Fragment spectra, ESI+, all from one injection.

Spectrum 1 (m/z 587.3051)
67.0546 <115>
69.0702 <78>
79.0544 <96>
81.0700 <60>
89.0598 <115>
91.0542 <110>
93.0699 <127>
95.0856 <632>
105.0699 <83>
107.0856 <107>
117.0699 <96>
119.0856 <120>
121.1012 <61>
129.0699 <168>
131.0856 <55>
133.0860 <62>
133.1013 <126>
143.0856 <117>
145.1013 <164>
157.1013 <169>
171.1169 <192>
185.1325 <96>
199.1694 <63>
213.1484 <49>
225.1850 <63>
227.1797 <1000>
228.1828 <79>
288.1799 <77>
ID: Best ion formula, uncertain: C29H47O12+. RT 6.1 min.

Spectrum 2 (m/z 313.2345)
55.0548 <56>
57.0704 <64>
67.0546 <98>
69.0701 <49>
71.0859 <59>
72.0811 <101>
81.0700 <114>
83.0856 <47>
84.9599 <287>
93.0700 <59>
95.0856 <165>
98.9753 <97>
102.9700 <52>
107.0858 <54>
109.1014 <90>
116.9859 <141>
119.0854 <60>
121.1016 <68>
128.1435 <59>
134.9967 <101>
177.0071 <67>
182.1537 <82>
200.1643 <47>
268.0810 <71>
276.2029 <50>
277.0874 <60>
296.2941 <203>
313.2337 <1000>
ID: Ion formula C16H34NaO4+; adduct and structure open. This ion alone may not settle the call. RT 6.1 min.

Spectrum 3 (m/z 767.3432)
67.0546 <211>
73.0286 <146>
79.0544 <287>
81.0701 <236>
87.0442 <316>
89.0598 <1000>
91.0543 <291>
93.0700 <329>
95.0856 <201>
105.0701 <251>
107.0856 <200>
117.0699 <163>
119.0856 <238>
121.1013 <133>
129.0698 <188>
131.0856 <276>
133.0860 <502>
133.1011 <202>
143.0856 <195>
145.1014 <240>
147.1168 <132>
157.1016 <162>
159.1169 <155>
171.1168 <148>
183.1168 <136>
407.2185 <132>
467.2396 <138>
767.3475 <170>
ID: Best ion formula, uncertain: C36H56NaO16+. This ion alone may not settle the call. RT 6.1 min.

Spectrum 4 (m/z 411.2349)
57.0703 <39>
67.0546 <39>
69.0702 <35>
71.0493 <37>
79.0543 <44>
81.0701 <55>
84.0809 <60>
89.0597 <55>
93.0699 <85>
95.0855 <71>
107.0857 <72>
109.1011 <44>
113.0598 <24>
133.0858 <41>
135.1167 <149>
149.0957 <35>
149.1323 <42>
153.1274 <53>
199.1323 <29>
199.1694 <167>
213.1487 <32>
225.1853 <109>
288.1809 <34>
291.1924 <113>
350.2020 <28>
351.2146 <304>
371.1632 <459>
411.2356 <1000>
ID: Losses from the precursor: C2H4O2 to 351.2146. Small ions: 153.1274 C10H17O+, 135.1167 C10H15+, 107.0857 C8H11+, 95.0855 C7H11+, 93.0699 C7H9+, 89.0597 C4H9O2+, 84.0809 C5H10N+, 81.0701 C6H9+. RT 6.1 min.

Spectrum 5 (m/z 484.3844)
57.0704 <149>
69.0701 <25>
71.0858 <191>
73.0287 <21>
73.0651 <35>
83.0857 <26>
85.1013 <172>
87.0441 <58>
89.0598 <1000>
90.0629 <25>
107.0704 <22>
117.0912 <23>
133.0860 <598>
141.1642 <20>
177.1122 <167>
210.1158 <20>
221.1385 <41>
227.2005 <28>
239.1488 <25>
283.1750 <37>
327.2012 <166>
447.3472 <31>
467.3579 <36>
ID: Fragments: 177.1122 C8H17O4+, 89.0598 C4H9O2+, 85.1013 C6H13+, 71.0858 C5H11+. Tentatively CCCCCCCCCCOCCOCCOCCOCCOCCOCCOCCO or a related isomer (C24H50O8, [M+NH4]+). RT 6.1 min.
Ranked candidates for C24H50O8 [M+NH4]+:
- CCCCCCCCCCOCCOCCOCCOCCOCCOCCOCCO (67%)
- something else (33%)

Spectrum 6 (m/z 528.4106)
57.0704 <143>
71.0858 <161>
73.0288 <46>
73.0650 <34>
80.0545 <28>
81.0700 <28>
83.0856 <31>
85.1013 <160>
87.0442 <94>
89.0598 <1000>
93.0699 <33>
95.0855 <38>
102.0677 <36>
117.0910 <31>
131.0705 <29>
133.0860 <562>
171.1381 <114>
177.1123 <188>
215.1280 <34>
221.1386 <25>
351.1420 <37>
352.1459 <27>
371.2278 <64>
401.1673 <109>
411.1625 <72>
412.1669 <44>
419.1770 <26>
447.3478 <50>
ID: Tentatively CCCCCCCCCCOCCOCCOCCOCCOCCOCCOCCOCCO or a related isomer (C26H54O9, [M+NH4]+). RT 6.1 min.
Ranked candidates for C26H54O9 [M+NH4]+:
- CCCCCCCCCCOCCOCCOCCOCCOCCOCCOCCOCCO (68%)
- something else (32%)

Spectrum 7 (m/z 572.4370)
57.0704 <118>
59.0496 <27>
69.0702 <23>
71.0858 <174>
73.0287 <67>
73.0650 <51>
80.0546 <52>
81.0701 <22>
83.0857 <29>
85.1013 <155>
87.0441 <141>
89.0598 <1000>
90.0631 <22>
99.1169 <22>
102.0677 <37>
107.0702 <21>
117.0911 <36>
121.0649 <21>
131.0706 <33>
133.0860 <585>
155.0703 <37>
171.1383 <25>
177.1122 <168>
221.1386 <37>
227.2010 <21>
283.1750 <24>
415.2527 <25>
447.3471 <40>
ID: Tentatively CCCCCCCCCCOCCOCCOCCOCCOCCOCCOCCOCCOCCO or a related isomer (C28H58O10, [M+NH4]+). RT 6.1 min.
Ranked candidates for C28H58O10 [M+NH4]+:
- CCCCCCCCCCOCCOCCOCCOCCOCCOCCOCCOCCOCCO (52%)
- CC(C)CCCCCCCOCCOCCOCCOCCOCCOCCOCCOCCOCCO (4%)
- something else (44%)

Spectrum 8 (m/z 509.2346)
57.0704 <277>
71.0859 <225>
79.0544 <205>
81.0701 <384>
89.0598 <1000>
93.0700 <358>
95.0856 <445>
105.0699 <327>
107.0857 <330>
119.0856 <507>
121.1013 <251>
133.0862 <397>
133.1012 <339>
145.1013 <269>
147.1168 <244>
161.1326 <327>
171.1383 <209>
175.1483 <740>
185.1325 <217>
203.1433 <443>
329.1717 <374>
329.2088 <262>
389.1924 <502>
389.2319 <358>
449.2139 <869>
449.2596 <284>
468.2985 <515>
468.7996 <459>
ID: Formula candidates: C24H38NaO10+ (score 0.20, explains 86%); C21H37N2O12+ (score 0.19, explains 81%). Losses from the precursor: C2H4O2 to 449.2139, C6H12O6 to 329.1717. Small ions: 161.1326 C12H17+, 119.0856 C9H11+, 107.0857 C8H11+, 105.0699 C8H9+, 95.0856 C7H11+, 93.0700 C7H9+, 89.0598 C4H9O2+, 81.0701 C6H9+. Commonly read as 89.0598 (polyethylene glycol unit), though other structures fit. RT 6.1 min.

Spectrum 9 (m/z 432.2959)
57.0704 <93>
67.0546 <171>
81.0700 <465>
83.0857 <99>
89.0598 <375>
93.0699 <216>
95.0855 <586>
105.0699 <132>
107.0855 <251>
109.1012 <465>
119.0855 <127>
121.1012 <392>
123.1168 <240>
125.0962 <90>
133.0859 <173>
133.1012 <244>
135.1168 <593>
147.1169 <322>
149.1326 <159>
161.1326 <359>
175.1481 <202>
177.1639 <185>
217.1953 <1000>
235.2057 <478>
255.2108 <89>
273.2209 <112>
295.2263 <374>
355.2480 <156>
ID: C22H42NO7+; most likely C22H38O7 as [M+NH4]+. No structure assigned. RT 6.2 min.

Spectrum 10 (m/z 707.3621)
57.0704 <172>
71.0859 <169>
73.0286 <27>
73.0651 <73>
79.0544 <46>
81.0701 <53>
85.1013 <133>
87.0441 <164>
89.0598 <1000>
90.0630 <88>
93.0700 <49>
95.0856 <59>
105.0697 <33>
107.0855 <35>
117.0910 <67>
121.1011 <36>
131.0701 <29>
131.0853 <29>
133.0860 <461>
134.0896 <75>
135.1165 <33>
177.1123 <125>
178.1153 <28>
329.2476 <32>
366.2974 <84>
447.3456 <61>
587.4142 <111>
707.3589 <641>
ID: Formula candidates: C37H55O13+ (score 0.48, explains 83%). Small ions: 117.0910 C6H13O2+, 95.0856 C7H11+, 89.0598 C4H9O2+, 87.0441 C4H7O2+, 85.1013 C6H13+, 73.0651 C4H9O+, 71.0859 C5H11+, 57.0704 C4H9+. Commonly read as 89.0598 (polyethylene glycol unit), though other structures fit. RT 6.2 min.

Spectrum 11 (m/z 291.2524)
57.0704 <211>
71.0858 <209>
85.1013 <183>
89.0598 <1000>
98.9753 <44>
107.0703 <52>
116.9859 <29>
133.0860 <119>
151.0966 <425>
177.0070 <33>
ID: Main product ions: 151.0966 C6H15O4+, 71.0858 C5H11+, 57.0704 C4H9+. Tentatively 2-[2-(2-decoxyethoxy)ethoxy]ethanol, CCCCCCCCCCOCCOCCOCCO or a related isomer (C16H34O4, [M+H]+). RT 6.2 min.
Ranked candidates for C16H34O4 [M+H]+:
- 2-[2-(2-decoxyethoxy)ethoxy]ethanol, CCCCCCCCCCOCCOCCOCCO (70%)
- 2-[2-(2-decan-2-yloxyethoxy)ethoxy]ethanol, CCCCCCCCC(C)OCCOCCOCCO (7%)
- something else (23%)

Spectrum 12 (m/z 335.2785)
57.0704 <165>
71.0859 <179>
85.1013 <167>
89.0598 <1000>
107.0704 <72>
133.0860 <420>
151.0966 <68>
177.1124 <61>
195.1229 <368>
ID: Fragments: 195.1229 C8H19O5+, 85.1013 C6H13+, 71.0859 C5H11+. Tentatively 2-[2-[2-(2-decoxyethoxy)ethoxy]ethoxy]ethanol, CCCCCCCCCCOCCOCCOCCOCCO or a related isomer (C18H38O5, [M+H]+). RT 6.2 min.
Ranked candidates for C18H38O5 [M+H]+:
- 2-[2-[2-(2-decoxyethoxy)ethoxy]ethoxy]ethanol, CCCCCCCCCCOCCOCCOCCOCCO (70%)
- something else (30%)

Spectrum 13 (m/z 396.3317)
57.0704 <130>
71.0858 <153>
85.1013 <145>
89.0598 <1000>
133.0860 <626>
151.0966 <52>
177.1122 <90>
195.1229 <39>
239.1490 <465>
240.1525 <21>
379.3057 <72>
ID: Assigned ions: 239.1490 C10H23O6+, 89.0598 C4H9O2+. Tentatively 2-[2-[2-[2-(2-decoxyethoxy)ethoxy]ethoxy]ethoxy]ethanol, CCCCCCCCCCOCCOCCOCCOCCOCCO or a related isomer (C20H42O6, [M+NH4]+). RT 6.2 min.
Ranked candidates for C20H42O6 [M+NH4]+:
- 2-[2-[2-[2-(2-decoxyethoxy)ethoxy]ethoxy]ethoxy]ethanol, CCCCCCCCCCOCCOCCOCCOCCOCCO (52%)
- CCCCC(C)CCCCOCCOCCOCCOCCOCCO (6%)
- CCCCCCC(C)CCOCCOCCOCCOCCOCCO (5%)
- CC(C)CCCCCCCOCCOCCOCCOCCOCCO (4%)
- CCCCCC(C)CCCOCCOCCOCCOCCOCCO (4%)
- something else (29%)

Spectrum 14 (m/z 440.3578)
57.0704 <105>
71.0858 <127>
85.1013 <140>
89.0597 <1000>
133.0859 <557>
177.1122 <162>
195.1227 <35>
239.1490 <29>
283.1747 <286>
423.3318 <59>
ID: Assigned ions: 283.1747 C12H27O7+, 177.1122 C8H17O4+, 89.0597 C4H9O2+. Tentatively CCCCCCCCCCOCCOCCOCCOCCOCCOCCO or a related isomer (C22H46O7, [M+NH4]+). Likely class: Organooxygen compounds. RT 6.2 min.
Ranked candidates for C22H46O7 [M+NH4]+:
- CCCCCCCCCCOCCOCCOCCOCCOCCOCCO (64%)
- CC(C)CCCCCCCOCCOCCOCCOCCOCCOCCO (6%)
- something else (30%)

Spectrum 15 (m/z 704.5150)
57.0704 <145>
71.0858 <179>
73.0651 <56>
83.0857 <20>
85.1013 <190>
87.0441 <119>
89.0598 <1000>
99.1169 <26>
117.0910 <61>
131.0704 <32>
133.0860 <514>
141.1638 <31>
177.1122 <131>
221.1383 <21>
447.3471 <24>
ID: Fragments: 177.1122 C8H17O4+, 89.0598 C4H9O2+, 87.0441 C4H7O2+, 85.1013 C6H13+, 71.0858 C5H11+, 57.0704 C4H9+. Tentatively CCCCCCCCCCOCCOCCOCCOCCOCCOCCOCCOCCOCCOCCOCCOCCO or a related isomer (C34H70O13, [M+NH4]+). RT 6.2 min.
Ranked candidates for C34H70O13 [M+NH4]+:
- CCCCCCCCCCOCCOCCOCCOCCOCCOCCOCCOCCOCCOCCOCCOCCO (58%)
- something else (42%)

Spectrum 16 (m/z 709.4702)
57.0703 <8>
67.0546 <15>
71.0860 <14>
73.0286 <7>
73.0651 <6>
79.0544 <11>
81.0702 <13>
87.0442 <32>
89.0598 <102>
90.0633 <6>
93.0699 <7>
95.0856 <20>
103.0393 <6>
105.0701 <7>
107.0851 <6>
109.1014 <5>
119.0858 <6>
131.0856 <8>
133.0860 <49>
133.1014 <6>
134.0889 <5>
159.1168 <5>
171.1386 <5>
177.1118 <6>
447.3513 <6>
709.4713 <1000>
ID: C34H70NaO13+; most likely C34H70O13 as [M+Na]+. No structure assigned. This ion alone may not settle the call. RT 6.2 min.

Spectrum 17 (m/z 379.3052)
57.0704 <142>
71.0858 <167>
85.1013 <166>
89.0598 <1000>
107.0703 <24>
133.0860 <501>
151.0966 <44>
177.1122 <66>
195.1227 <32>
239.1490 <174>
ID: Tentatively 2-[2-[2-[2-(2-decoxyethoxy)ethoxy]ethoxy]ethoxy]ethanol, CCCCCCCCCCOCCOCCOCCOCCOCCO or a related isomer (C20H42O6, [M+H]+). RT 6.2 min.
Ranked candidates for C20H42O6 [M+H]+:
- 2-[2-[2-[2-(2-decoxyethoxy)ethoxy]ethoxy]ethoxy]ethanol, CCCCCCCCCCOCCOCCOCCOCCOCCO (63%)
- CCCCCCC(C)CCOCCOCCOCCOCCOCCO (3%)
- something else (34%)

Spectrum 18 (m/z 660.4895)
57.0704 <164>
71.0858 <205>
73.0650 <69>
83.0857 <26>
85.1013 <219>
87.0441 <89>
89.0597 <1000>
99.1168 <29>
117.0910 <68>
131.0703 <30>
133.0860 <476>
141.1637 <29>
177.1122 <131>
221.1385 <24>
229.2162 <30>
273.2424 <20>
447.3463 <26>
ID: Assigned ions: 177.1122 C8H17O4+, 89.0597 C4H9O2+, 87.0441 C4H7O2+, 85.1013 C6H13+, 71.0858 C5H11+, 57.0704 C4H9+. Tentatively CCCCCCCCCCOCCOCCOCCOCCOCCOCCOCCOCCOCCOCCOCCO or a related isomer (C32H66O12, [M+NH4]+). RT 6.2 min.
Ranked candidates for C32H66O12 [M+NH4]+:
- CCCCCCCCCCOCCOCCOCCOCCOCCOCCOCCOCCOCCOCCOCCO (61%)
- something else (39%)

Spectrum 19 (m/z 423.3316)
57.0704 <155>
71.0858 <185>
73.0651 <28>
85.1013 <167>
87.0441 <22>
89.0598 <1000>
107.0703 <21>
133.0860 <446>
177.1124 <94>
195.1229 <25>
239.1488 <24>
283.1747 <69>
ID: Fragments: 89.0598 C4H9O2+, 71.0858 C5H11+. Tentatively CCCCCCCCCCOCCOCCOCCOCCOCCOCCO or a related isomer (C22H46O7, [M+H]+). Likely class: Organooxygen compounds. RT 6.2 min.
Ranked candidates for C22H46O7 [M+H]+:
- CCCCCCCCCCOCCOCCOCCOCCOCCOCCO (60%)
- something else (40%)

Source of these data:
Source: Homo sapiens
MS platform: Q Exactive
Study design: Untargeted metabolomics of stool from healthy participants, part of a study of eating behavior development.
Material: stool
Clinical group: healthy
Method: C18 RP-UHPLC, Q Exactive, positive mode
Extract: ethanol-water (9:1)
Project: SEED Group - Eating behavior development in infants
Tags: Metabolomics
Accession: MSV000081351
